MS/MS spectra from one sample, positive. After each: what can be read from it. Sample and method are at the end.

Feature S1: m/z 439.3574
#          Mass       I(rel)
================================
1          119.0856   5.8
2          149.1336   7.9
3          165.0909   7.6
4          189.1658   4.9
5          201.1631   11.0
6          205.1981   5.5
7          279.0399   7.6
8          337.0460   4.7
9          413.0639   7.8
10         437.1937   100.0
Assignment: Ion formula probably C30H47O2+. Much of the strong signal is not assigned to this ion. Retention time: 6.3 min.

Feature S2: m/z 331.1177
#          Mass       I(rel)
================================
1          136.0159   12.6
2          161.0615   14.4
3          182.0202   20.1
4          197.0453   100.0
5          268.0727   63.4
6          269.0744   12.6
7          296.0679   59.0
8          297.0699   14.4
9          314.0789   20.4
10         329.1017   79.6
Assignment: Ion formula probably C18H19O6+. A better scan would help confirm this. Retention time: 6.3 min.

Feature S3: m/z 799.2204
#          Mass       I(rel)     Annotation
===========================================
1          119.0853   8.2        C9H11+
2          141.0184   6.8        C6H5O4+
3          163.0589   5.0
4          387.1759   6.1        C29H23O+
5          389.1245   7.9        C20H21O8+
6          411.1048   41.3       C20H20NaO8+
7          412.1133   7.3
8          415.2108   7.5
9          437.1939   100.0      C24H30NaO6+
10         438.1975   21.5
Assignment: Ion formula probably C40H40NaO16+. Retention time: 6.3 min.

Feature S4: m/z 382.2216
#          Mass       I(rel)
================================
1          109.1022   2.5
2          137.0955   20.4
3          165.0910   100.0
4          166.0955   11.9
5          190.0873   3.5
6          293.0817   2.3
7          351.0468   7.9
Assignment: Tentative formulas, best first: C20H32NO6+ (38% of fragment height). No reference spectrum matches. Retention time: 6.6 min.

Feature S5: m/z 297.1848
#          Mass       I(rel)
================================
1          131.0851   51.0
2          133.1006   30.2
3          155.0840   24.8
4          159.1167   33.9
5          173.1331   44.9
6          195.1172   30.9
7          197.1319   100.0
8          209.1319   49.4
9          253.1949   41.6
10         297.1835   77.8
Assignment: Neutral losses: CO2 to 253.1949. Low-mass fragments fit 173.1331 C13H17+, 159.1167 C12H15+. Formula: undetermined. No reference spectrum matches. Retention time: 7.4 min.

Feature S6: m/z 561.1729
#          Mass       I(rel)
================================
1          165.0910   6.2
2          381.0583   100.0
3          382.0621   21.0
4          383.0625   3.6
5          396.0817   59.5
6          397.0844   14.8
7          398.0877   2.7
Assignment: Tentative formulas, best first: C18H35N4O12P2+ (95% of fragment height). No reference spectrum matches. Retention time: 7.5 min.

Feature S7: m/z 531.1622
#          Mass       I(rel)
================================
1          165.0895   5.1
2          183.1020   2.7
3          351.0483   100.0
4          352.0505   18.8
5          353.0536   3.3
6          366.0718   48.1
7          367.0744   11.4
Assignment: Formula: undetermined. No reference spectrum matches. Retention time: 7.8 min.

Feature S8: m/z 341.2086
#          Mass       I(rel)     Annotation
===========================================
1          203.0679   100.0      C10H12NaO3+ (C10H18 lost)
2          204.0679   11.0
3          315.0550   4.5
Assignment: Ion formula probably C20H30NaO3+. Retention time: 7.9 min.

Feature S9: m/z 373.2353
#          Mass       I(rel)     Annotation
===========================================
1          109.0999   7.8
2          193.1202   100.0      C10H18NaO2+ (C11H16O2 lost)
3          194.1236   8.0
4          235.0939   96.8       C11H16NaO4+ (C10H18 lost)
5          236.0970   5.7
6          237.1090   18.2
7          342.0730   5.4
8          373.2358   11.3       C21H34NaO4+ precursor
Assignment: Ion formula probably C21H34NaO4+. Retention time: 7.9 min.

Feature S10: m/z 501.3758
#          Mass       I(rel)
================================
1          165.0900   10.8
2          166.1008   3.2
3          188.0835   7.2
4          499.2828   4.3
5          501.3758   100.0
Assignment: Ion formula probably C26H54NaO7+. This ion alone may not settle the call. Retention time: 8.5 min.

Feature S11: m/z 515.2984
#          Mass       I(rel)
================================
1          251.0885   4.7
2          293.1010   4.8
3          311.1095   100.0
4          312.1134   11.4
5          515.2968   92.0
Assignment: C28H44NaO7+; most likely C28H44O7 as [M+Na]+. No structure assigned. Retention time: 8.7 min.

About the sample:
Source given for the study: food metagenome
MS platform: maXis
Study design: A broad survey of food and beverage samples (plant, animal, fungal, complex foods and drinks) profiled by untargeted LC-MS/MS after a standard ethanol extraction. The design is a reference catalogue of many food types rather than a controlled intervention.
Food category: food_source_plant
Material: Tea_herbal
Setting: solid material, frozen
Method: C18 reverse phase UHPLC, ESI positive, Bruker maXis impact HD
Extract: ethanol-water (19:1)
Dataset: GFOP - Food - Beverage - Data set 1
